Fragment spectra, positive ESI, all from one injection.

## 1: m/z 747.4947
83.0598	4
123.1158	5
148.9968	81 = C2H7NaO4P+
167.0058	6
184.0741	5
263.2403	5
265.2533	8 = C18H33O+
308.2959	8
339.2859	6 = C19H40NaO3+
467.2546	12
495.2660	16
496.2709	6
551.3268	22
552.3375	5
599.5044	20 = C39H67O4+
600.5057	8
601.5034	5
603.5349	100 = C39H71O4+
604.5377	46
605.5380	11
607.3910	26
608.3984	8
621.4867	56
622.4877	25
623.5026	4 = C39H68NaO4+
663.4546	18
664.4574	10
747.4942	65 = C41H73NaO8P+ precursor
Annotation?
C41H73NaO8P+; most likely C41H73O8P as [M+Na]+. No structure assigned. Retention 706 s.
Possible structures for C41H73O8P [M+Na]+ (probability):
  CCCCCC=CCC=CCCCCCCCC(=O)OCC(COP(=O)(O)OCC)OC(=O)CCCCCCCC=CCC=CCCCCC (0.30)
  CCCC=CCC=CCCCCCCCC(=O)OCC(COP(=O)(O)OCC)OC(=O)CCCCCCCCCC=CCC=CCCCCC (0.12)
  CCC=CCC=CCC=CCC=CCCC(=O)OC(COC(=O)CCCCCCCCCCCCCCCCCCC)COP(=O)(O)OCC (0.05)
  CCCCC=CCC=CCCCCCCCC(=O)OCC(COP(=O)(O)OCC)OC(=O)CCCCCCCC=CCC=CCCCCCC (0.04)
  something else (0.49)

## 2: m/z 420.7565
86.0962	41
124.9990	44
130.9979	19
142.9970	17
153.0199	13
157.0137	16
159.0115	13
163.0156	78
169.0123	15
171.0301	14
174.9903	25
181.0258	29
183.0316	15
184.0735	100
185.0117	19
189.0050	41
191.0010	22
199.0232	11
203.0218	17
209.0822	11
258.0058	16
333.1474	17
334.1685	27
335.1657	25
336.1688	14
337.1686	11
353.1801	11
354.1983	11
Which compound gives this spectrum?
Small ions: 157.0137 C6H5O5+, 142.9970 C5H3O5+, 86.0962 C5H12N+. Retention 794 s.

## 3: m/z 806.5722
146.9824	100 = C2H5NaO4P+
164.9945	7
599.5052	8 = C39H67O4+
601.5226	30 = C42H67NO+•
602.5247	9
603.5231	7
623.5008	73
624.5074	27 = C35H72NNaO4P+
625.5107	8
626.5162	5
747.4976	48
748.3823	4
748.4907	30 = C40H72NNaO8P+ (loss of C4H10)
749.4989	9
804.5438	5
806.5692	92 = C44H82NNaO8P+ precursor
Annotation?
Tentative composition C44H82NNaO8P+. Retention 697 s.

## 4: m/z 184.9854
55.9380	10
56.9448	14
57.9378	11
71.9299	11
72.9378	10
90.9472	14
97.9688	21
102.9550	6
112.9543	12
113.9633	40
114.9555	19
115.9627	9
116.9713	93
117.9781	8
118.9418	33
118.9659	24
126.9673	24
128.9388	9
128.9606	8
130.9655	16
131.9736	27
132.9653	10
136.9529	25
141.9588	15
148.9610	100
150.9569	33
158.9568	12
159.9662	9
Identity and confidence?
Likely inorganic or metal-containing ion. Retention 796 s.

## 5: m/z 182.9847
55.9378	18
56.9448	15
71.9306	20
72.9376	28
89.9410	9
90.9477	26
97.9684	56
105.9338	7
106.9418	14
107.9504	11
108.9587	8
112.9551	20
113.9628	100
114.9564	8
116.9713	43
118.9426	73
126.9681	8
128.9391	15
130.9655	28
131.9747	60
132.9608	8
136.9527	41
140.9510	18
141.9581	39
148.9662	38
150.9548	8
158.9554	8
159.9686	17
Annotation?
Likely inorganic or metal-containing ion. Retention 801 s.

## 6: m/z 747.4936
81.0707	6 = C6H9+
123.1166	5 = C9H15+
148.9955	56
265.2518	5 = C18H33O+
467.2539	8
599.5031	16
600.5015	11
603.5355	100 = C39H71O4+
604.5414	46
605.5309	9
606.5506	6
621.4852	38
622.4909	17
747.4974	53 = C41H73NaO8P+ precursor
What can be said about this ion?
C41H73NaO8P+; most likely C41H73O8P as [M+Na]+. No structure assigned. Class: Glycerophospholipids. Retention 736 s.
Possible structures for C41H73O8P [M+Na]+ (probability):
  CCCCCC=CCC=CCCCCCCCC(=O)OCC(COP(=O)(O)OCC)OC(=O)CCCCCCCC=CCC=CCCCCC (0.30)
  CCCC=CCC=CCCCCCCCC(=O)OCC(COP(=O)(O)OCC)OC(=O)CCCCCCCCCC=CCC=CCCCCC (0.12)
  CCC=CCC=CCC=CCC=CCCC(=O)OC(COC(=O)CCCCCCCCCCCCCCCCCCC)COP(=O)(O)OCC (0.05)
  CCCCC=CCC=CCCCCCCCC(=O)OCC(COP(=O)(O)OCC)OC(=O)CCCCCCCC=CCC=CCCCCCC (0.04)
  something else (0.49)

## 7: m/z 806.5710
86.0960	4
146.9809	100 = C2H5NaO4P+
147.9841	4
164.9898	4
445.2699	4
467.2515	7
601.5237	26 = C42H67NO+•
602.5226	14
603.5251	4
623.5007	46
624.5046	27
625.5110	6
747.4910	66 = C41H73NaO8P+ (loss of C3H9N)
748.4944	25
749.4967	8
806.5668	95 = C44H82NNaO8P+ precursor
What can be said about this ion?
Tentative composition C44H82NNaO8P+. Class: Glycerophospholipids. Retention 728 s.

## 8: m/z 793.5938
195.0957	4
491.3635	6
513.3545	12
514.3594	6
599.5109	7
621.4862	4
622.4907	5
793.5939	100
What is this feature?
C48H82NaO7+; most likely C48H82O7 as [M+Na]+. No structure assigned. Retention 743 s.

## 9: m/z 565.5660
281.2936	14
282.2785	100 = C18H36NO+
283.2828	15
284.2817	3
299.3025	19
300.3067	4
309.3242	15
310.2650	3
310.3102	83 = C20H40NO+
311.3129	22
312.3158	4
327.3366	22 = C20H43N2O+
328.3427	6
563.3795	6
565.5643	7 = C36H73N2O2+ precursor
Annotation?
Tentative composition C36H73N2O2+. This scan alone may not settle the call. Retention 784 s.
Possible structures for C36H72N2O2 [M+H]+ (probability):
  N-[2-(hexadecanoylamino)ethyl]octadecanamide, CCCCCCCCCCCCCCCCCC(=O)NCCNC(=O)CCCCCCCCCCCCCCC (0.19)
  N-[4-(hexadecanoylamino)butyl]hexadecanamide, CCCCCCCCCCCCCCCC(=O)NCCCCNC(=O)CCCCCCCCCCCCCCC (0.11)
  something else (0.70)

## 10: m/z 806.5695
86.0961	8 = C5H12N+
146.9809	100 = C2H5NaO4P+
164.9918	5 = C2H7NaO5P+
263.2313	4
265.2515	6 = C18H33O+
465.2378	6 = C23H39NaO6P+
601.5209	23
602.5168	15
603.5267	7
623.5000	61
624.5043	36
625.5072	7
747.4930	49 = C41H73NaO8P+ (loss of C3H9N)
748.4974	26
749.5051	10
806.5657	97 = C44H82NNaO8P+ precursor
Best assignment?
Tentative composition C44H82NNaO8P+. Class: Glycerophospholipids. Retention 760 s.

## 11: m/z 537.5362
281.2958	14 = C18H37N2+
282.2793	100 = C18H36NO+
283.2822	22
284.2837	2
299.3066	24 = C18H39N2O+
300.3077	4
537.5320	3 = C34H69N2O2+ precursor
What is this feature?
[M+H]+ of C34H68N2O2; a weak lead is N-[2-(hexadecanoylamino)ethyl]hexadecanamide, CCCCCCCCCCCCCCCC(=O)NCCNC(=O)CCCCCCCCCCCCCCC or something close to it. Class: Fatty Acyls. Retention 717 s.
Possible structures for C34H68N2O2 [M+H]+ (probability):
  N-[2-(hexadecanoylamino)ethyl]hexadecanamide, CCCCCCCCCCCCCCCC(=O)NCCNC(=O)CCCCCCCCCCCCCCC (0.68)
  something else (0.32)

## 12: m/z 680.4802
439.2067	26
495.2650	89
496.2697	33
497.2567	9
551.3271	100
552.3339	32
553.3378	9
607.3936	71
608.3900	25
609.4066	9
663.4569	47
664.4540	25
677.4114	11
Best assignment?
Likely Tris(2,4-di-tert-butylphenyl)phosphate, CC(C)(C)c1ccc(OP(=O)(Oc2ccc(C(C)(C)C)cc2C(C)(C)C)Oc2ccc(C(C)(C)C)cc2C(C)(C)C)c(C(C)(C)C)c1 (C42H63O4P, [M+NH4]+). Retention 708 s.

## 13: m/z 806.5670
86.0963	5 = C5H12N+
146.9814	76 = C2H5NaO4P+
147.9851	2
164.9916	3 = C2H7NaO5P+
265.2537	2
465.2379	3
467.2545	2
601.5192	26 = C39H69O4+
602.5216	12
603.5289	4
623.5012	65
624.5052	27
625.5071	6
747.4938	64 = C41H73NaO8P+ (loss of C3H9N)
748.4962	30
749.5024	8
806.5674	100 = C44H82NNaO8P+ precursor
What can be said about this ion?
Tentative composition C44H82NNaO8P+. Class: Glycerophospholipids. Retention 787 s.

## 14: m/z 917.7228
107.0844	3
184.0726	3 = C9H12O4+•
317.2102	18 = C20H29O3+
318.2134	4
597.4941	4
601.5224	3
635.4654	5
636.4653	3
637.4802	8
638.4922	5 = C41H66O5+•
825.6468	3
913.7471	3
915.7127	5
917.7190	100
Identity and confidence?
Tentative composition C57H98NaO7+. Retention 687 s.

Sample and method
Source given for the study: food metagenome
MS platform: maXis
Study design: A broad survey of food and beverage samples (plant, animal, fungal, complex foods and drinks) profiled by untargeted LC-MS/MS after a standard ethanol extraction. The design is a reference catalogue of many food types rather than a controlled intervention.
Food category: food_source_complex
Extract: ethanol-water (19:1)
Material: Bread_multigrain
Setting: solid material, frozen
Method: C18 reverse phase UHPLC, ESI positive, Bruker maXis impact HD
Project: GFOP - Food - Beverage - Data set 1
